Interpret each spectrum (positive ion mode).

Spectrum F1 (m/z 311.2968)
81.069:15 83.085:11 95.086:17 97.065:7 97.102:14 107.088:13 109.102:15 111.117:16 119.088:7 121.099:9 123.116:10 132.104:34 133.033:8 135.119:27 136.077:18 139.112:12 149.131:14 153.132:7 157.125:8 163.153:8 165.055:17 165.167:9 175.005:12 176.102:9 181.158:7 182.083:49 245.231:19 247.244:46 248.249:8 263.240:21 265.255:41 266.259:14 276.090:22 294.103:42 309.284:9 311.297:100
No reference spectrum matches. Formula: undetermined. Mass differences fit C2H6O to 265.255. Small ions: 157.125 C9H17O2+, 111.117 C8H15+, 107.088 C8H11+, 97.102 C7H13+, 83.085 C6H11+. Eluted at 28 s.

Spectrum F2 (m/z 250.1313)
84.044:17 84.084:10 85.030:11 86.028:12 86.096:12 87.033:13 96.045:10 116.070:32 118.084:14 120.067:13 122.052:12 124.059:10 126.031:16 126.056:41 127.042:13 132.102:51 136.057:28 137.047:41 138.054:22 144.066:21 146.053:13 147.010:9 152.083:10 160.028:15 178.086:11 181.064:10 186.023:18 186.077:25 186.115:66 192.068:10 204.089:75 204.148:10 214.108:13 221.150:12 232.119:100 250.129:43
Likely formula C10H19NO6 ([M+H]+, ion C10H20NO6+). Eluted at 29 s.
Fragment ions: m/z 250.129 precursor; m/z 232.119 C10H18NO5+ (H2O lost); m/z 214.108 C10H16NO4+ (2 H2O lost); m/z 204.089 C8H14NO5+ (C2H6O lost); m/z 186.115 C9H16NO3+ (CH2O2 + H2O lost); m/z 186.077 C8H12NO4+ (C2H8O2 lost); m/z 178.086 C10H12NO2+ (H8O4 lost); m/z 144.066 C6H10NO3+; m/z 138.054 C7H8NO2+; m/z 132.102 C6H14NO2+; m/z 126.056 C6H8NO2+; m/z 120.067 C4H10NO3+; m/z 116.070 C5H10NO2+; m/z 96.045 C5H6NO+; m/z 86.096 C5H12N+; m/z 85.030 C4H5O2+; m/z 84.044 C4H6NO+

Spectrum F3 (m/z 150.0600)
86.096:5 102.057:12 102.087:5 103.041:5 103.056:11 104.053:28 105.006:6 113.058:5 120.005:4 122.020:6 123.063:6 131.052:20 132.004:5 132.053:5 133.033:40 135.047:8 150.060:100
Tentatively Methionine, CSCCC(N)C(=O)O or a related isomer (C5H11NO2S, [M+H]+). Class: Carboxylic acids and derivatives. Eluted at 30 s.
Structure candidates for C5H11NO2S [M+H]+, most likely first: Methionine, CSCCC(N)C(=O)O, p=0.39; 1-(2-aminoethylsulfanyl)ethyl formate, CC(OC=O)SCCN, p=0.04; not listed, p=0.57
Fragment ions: m/z 150.060 precursor; m/z 133.033 C5H9O2S+ (NH3 lost); m/z 104.053 C4H10NS+ (CH2O2 lost); m/z 102.057 C4H8NO2+ (CH4S lost); m/z 86.096 C5H12N+ (O2S lost)

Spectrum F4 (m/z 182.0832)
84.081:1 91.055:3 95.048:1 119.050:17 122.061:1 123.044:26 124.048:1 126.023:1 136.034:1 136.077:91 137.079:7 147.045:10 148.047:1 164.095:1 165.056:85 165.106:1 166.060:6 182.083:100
[M+H]+ of C9H11NO3, probably Tyrosine, NC(Cc1ccc(O)cc1)C(=O)O. Class: Carboxylic acids and derivatives. Eluted at 20 s.
Structure candidates for C9H11NO3 [M+H]+, most likely first: Tyrosine, NC(Cc1ccc(O)cc1)C(=O)O, p=0.90; not listed, p=0.10
Fragment ions: m/z 182.083 precursor; m/z 165.056 C9H9O3+ (NH3 lost); m/z 147.045 C9H7O2+ (H2O + NH3 lost); m/z 136.077 C8H10NO+ tyrosine immonium; m/z 123.044 C7H7O2+ (C2H5NO lost); m/z 119.050 C8H7O+ (CH5NO2 lost)

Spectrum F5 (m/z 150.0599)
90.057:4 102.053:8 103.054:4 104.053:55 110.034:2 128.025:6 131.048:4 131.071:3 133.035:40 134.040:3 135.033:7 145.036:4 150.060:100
Composition C5H12NO2S+; not identified further. A better scan would help confirm this. Eluted at 29 s.

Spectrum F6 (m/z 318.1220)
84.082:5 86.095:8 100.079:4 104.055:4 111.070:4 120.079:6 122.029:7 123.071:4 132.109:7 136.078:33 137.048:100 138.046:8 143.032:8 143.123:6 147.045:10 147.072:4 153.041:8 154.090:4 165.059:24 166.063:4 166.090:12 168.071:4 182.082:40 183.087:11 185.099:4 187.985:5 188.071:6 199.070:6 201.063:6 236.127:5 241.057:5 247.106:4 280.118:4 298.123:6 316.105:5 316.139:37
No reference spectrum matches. Formula: undetermined. Small ions: 86.095 C5H12N+, 84.082 C5H10N+. Eluted at 29 s.

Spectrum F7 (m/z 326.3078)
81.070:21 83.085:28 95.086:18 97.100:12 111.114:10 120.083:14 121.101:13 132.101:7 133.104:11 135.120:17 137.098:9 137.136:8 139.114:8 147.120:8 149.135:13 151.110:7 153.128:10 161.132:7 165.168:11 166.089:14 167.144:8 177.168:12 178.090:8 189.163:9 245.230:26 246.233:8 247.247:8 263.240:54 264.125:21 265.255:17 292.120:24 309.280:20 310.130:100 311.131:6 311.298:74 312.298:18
Best ion formula, uncertain: C20H40NO2+. Much of the strong signal is not assigned to this ion. Eluted at 26 s.

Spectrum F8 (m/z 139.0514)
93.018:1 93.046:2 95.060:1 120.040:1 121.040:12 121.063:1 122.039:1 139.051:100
[M+H]+ of C6H6N2O2, probably Urocanic acid, O=C(O)C=Cc1cnc[nH]1. Class: Azoles. Eluted at 24 s.
Structure candidates for C6H6N2O2 [M+H]+, most likely first: Urocanic acid, O=C(O)C=Cc1cnc[nH]1, p=0.89; 2-(1H-pyrimidin-6-ylidene)acetic acid, O=C(O)C=C1C=CN=CN1, p=0.04; not listed, p=0.07
Fragment ions: m/z 139.051 precursor; m/z 121.040 C6H5N2O+ (H2O lost); m/z 95.060 C5H7N2+ (CO2 lost); m/z 93.046 C5H5N2+ (CH2O2 lost)

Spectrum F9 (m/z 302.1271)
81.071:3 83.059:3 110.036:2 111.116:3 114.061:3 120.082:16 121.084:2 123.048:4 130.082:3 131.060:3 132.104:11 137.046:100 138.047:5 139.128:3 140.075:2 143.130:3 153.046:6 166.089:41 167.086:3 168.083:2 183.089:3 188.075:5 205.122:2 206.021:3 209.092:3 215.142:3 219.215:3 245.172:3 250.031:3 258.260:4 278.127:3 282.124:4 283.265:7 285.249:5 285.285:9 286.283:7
Best ion formula, uncertain: C14H16N5O3+. A better scan would help confirm this. Eluted at 31 s.
Fragment ions: m/z 137.046 C5H5N4O+; m/z 120.082 C8H10N+

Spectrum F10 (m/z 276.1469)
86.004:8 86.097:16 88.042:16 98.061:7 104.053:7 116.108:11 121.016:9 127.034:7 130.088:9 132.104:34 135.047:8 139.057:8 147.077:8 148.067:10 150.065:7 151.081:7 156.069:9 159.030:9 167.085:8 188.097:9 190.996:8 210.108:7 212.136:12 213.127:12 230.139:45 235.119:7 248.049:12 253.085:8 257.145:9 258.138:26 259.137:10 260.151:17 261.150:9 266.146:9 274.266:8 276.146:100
Best ion formula, uncertain: C12H22NO6+. A better scan would help confirm this. Eluted at 29 s.

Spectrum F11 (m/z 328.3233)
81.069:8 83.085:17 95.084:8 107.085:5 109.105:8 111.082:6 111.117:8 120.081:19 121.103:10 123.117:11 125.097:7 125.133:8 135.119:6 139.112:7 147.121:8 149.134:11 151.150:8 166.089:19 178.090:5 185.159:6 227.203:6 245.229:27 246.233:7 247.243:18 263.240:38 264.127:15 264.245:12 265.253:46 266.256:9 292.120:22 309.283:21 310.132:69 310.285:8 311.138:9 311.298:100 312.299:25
Likely formula C20H38O2 ([M+NH4]+, ion C20H42NO2+). Eluted at 27 s.

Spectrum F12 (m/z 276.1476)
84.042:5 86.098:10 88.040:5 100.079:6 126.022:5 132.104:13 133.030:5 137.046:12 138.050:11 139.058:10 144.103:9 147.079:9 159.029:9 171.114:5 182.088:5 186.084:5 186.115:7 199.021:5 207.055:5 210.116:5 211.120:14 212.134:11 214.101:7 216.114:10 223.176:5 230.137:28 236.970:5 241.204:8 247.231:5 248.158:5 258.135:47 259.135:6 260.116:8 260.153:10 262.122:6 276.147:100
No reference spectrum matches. Candidate ion formulas, none certain: C12H22NO6+ 0.55. Top candidate: [M+H]+ of C12H21NO6. Assuming C12H22NO6+: assigned ions: 260.116 C11H18NO6+, 258.135 C12H20NO5+, 230.137 C11H20NO4+, 211.120 C8H19O6+, 210.116 C11H16NO3+, 186.115 C9H16NO3+, 159.029 C6H7O5+, 144.103 C7H14NO2+, 137.046 C4H9O5+, 133.030 C8H5O2+, 132.104 C6H14NO2+, 88.040 C3H6NO2+, 86.098 C5H12N+. Mass differences fit H2O to 258.135, C5H8O4 to 144.103. Eluted at 28 s.

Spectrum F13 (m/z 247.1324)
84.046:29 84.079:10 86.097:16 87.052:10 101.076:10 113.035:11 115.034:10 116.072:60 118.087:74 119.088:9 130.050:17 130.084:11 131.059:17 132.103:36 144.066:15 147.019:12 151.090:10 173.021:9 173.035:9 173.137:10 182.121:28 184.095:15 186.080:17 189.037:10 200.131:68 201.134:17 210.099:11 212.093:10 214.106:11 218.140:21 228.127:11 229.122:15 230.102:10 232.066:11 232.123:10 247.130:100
Best ion formula, uncertain: C10H19N2O5+. A better scan would help confirm this. Eluted at 30 s.

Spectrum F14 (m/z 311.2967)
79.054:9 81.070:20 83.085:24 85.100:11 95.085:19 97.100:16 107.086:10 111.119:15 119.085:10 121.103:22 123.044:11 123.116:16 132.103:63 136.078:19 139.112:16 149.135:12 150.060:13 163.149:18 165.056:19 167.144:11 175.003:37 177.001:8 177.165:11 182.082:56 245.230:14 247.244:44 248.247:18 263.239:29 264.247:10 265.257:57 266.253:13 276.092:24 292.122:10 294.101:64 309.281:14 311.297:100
Composition C20H39O2+; not identified further. Eluted at 27 s.

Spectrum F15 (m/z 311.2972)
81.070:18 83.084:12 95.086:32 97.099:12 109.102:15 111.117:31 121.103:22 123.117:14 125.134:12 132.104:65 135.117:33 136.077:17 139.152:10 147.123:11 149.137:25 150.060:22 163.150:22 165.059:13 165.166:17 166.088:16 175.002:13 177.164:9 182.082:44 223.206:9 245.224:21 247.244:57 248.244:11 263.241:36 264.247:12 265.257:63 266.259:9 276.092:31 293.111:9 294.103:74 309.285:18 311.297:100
Composition C20H39O2+; not identified further. A better scan would help confirm this. Eluted at 26 s.

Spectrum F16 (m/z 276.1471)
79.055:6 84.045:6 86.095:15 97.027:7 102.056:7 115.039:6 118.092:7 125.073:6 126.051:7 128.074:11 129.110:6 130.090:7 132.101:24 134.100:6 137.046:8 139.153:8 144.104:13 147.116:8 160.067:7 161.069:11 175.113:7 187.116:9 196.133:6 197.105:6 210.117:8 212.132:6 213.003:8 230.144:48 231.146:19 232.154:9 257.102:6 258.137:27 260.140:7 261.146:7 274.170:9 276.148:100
Best ion formula, uncertain: C12H22NO6+. A better scan would help confirm this. Eluted at 31 s.

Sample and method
Sample origin: Mus musculus
Mass spectrometer: maXis
Sample metadata: strain: C57Bl/6; material: feces; antibiotics: none; genotype: Cd8a knockout; method: reverse phase C18, ESI positive, maXis Impact HD; time: 11 months; health: NASH, HCC, CD8KO; treatment: high-fat diet; extract: ethanol-water (9:1)
Dataset: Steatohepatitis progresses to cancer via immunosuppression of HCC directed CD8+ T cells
